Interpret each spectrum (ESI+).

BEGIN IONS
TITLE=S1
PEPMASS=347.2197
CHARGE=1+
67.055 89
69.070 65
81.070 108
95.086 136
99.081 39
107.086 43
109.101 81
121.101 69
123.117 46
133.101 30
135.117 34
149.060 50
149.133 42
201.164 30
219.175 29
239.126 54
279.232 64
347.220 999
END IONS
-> Main product ions: 109.101 C8H13+, 95.086 C7H11+, 81.070 C6H9+, 67.055 C5H7+. C19H32NaO4+; most likely C19H32O4 as [M+Na]+. No structure assigned. Eluted at 5.3 min.

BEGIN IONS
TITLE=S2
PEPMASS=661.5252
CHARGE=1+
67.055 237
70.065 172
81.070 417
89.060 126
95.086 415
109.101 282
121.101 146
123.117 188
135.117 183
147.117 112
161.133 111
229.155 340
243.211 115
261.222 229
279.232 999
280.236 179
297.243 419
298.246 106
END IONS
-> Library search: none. No formula scored well. Small ions: 135.117 C10H15+, 123.117 C9H15+, 109.101 C8H13+, 95.086 C7H11+, 89.060 C4H9O2+, 81.070 C6H9+, 70.065 C4H8N+, 67.055 C5H7+. Possible markers: 70.065 (proline immonium). Eluted at 5.3 min.

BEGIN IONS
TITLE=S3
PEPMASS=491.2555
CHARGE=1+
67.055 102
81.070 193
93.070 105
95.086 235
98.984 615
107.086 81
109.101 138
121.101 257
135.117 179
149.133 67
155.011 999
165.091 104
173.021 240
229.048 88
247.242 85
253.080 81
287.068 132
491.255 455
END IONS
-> C24H40N2NaO5S+; most likely C24H40N2O5S as [M+Na]+. No structure assigned. Another ion of the same compound would help confirm this. Eluted at 5.3 min.

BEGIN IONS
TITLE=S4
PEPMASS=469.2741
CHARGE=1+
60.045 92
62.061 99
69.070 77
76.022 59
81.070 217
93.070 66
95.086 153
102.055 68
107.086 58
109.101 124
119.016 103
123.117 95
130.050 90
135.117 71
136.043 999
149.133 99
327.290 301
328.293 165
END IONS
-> Main product ions: 327.290 C20H39O3+, 136.043 C4H10NO2S+, 81.070 C6H9+. C24H41N2O5S+; most likely C24H40N2O5S as [M+H]+. No structure assigned. Eluted at 5.3 min.
Possible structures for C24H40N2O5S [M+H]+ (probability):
- COC(=O)C(CSCC=C(C)CCC=C(C)CCC=C(C)C)NC(=O)C(CO)NC(C)=O (in silico): 0.17
- something else: 0.83

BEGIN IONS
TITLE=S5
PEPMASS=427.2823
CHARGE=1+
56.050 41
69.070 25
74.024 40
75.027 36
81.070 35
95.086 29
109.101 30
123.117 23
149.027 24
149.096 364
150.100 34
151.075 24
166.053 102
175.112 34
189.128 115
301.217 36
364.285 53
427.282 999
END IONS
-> C25H40NaO4+; most likely C25H40O4 as [M+Na]+. No structure assigned. A better scan would help confirm this. Eluted at 5.3 min.

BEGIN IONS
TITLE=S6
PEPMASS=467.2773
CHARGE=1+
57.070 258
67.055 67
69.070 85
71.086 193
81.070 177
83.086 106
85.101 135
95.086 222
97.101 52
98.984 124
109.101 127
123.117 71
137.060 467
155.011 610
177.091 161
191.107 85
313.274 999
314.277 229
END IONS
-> Fragments: 313.274 C19H37O3+, 155.011 C3H8O5P+, 137.060 C8H9O2+, 57.070 C4H9+. Ion formula probably C22H44O8P+. Eluted at 5.4 min.

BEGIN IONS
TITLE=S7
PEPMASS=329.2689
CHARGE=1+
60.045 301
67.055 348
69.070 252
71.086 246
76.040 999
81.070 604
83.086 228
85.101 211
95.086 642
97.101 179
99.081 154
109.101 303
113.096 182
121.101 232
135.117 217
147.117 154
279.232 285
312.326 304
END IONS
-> Fragments: 95.086 C7H11+, 81.070 C6H9+. The ion is C19H37O4+. Eluted at 5.4 min.

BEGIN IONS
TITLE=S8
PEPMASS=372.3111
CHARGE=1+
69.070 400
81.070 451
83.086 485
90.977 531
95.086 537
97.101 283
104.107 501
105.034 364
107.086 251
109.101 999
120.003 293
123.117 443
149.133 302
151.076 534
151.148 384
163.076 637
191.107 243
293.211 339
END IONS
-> Main product ions: 163.076 C10H11O2+, 151.076 C9H11O2+, 109.101 C8H13+, 95.086 C7H11+. Ion formula probably C21H42NO4+. Eluted at 5.4 min.

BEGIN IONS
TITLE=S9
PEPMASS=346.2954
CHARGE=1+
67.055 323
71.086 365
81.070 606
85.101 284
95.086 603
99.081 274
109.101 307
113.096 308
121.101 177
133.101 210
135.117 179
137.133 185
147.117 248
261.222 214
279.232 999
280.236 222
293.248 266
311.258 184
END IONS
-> Fragment formulas: 279.232 C18H31O2+, 95.086 C7H11+, 81.070 C6H9+, 71.086 C5H11+. Tentatively the lipid FA 19:1;O2 (C19H36O4, [M+NH4]+). Eluted at 5.4 min.

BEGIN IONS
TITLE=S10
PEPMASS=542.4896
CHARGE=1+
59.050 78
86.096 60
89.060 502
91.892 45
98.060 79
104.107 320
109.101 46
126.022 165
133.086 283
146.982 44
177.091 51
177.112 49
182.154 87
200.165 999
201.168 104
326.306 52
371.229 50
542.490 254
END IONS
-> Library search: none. No formula scored well. Small ions: 133.086 C6H13O3+, 104.107 C5H14NO+, 98.060 C5H8NO+, 89.060 C4H9O2+, 86.096 C5H12N+, 59.050 C3H7O+. Possible markers: 133.086 (polyethylene glycol unit), 104.107 (choline), 89.060 (polyethylene glycol unit). Eluted at 5.4 min.

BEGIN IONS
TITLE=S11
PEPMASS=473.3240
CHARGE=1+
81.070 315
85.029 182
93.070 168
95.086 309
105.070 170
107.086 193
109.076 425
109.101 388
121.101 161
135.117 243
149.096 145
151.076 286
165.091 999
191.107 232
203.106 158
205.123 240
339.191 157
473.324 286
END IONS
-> C27H46NaO5+; most likely C27H46O5 as [M+Na]+. No structure assigned. A better scan would help confirm this. Eluted at 5.4 min.

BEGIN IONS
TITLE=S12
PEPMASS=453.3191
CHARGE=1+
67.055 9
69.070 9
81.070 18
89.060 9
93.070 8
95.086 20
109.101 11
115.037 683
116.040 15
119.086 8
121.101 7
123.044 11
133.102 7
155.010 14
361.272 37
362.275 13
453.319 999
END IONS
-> Fragment formulas: 361.272 C21H38NaO3+, 115.037 C3H8NaO3+. C24H46NaO6+; most likely C24H46O6 as [M+Na]+. No structure assigned. Eluted at 5.4 min.

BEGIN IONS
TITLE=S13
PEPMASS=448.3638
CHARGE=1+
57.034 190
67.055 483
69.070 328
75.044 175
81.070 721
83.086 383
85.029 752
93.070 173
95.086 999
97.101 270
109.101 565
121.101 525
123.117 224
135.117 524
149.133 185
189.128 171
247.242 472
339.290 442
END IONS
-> Peaks explained: 95.086 C7H11+, 85.029 C4H5O2+. Ion formula probably C24H50NO6+. Eluted at 5.4 min.

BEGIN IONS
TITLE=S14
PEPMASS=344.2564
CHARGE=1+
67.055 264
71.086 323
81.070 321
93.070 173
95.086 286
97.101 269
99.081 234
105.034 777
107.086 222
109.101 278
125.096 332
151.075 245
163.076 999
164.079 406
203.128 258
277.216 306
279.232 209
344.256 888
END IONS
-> Tentatively the lipid NAE 18:3 (C20H35NO2, [M+Na]+). Another ion of the same compound would help confirm this. Eluted at 5.4 min.

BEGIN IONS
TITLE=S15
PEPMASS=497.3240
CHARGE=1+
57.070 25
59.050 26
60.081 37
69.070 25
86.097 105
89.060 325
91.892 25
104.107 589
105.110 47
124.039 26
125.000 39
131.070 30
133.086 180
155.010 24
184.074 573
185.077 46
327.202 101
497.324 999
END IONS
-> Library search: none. No formula scored well. Small ions: 133.086 C6H13O3+, 131.070 C6H11O3+, 104.107 C5H14NO+, 89.060 C4H9O2+, 86.097 C5H12N+, 60.081 C3H10N+. Possible markers: 133.086 (polyethylene glycol unit), 104.107 (choline), 89.060 (polyethylene glycol unit). Eluted at 5.4 min.

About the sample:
Sample origin: Mus musculus
Acquired on: Q Exactive
Study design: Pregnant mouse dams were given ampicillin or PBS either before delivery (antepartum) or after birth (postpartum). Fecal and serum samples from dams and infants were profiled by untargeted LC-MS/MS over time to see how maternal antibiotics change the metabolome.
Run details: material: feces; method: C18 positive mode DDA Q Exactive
Project: Maternal Infant Mouse Antibiotics
Keywords: antibiotics, milk
